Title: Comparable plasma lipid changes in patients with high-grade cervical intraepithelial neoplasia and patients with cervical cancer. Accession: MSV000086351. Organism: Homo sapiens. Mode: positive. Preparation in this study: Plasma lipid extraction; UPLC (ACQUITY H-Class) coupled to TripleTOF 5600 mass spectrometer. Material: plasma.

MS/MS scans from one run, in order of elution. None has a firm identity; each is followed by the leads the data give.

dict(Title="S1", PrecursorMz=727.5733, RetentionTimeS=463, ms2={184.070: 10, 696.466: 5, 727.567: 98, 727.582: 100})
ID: Best ion formula, uncertain: C41H80N2O6P+.

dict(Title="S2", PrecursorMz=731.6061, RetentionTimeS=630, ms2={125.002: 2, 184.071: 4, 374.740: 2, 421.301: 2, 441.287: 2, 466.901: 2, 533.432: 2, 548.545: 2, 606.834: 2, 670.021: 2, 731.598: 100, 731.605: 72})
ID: Best ion formula, uncertain: C41H84N2O6P+.

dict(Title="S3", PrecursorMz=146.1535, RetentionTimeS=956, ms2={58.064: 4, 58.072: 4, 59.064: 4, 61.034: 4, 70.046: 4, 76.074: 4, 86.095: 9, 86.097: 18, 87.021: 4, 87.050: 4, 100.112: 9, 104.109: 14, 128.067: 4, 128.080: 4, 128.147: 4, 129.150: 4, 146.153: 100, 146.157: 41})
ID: Best ion formula, uncertain: C8H20NO+.
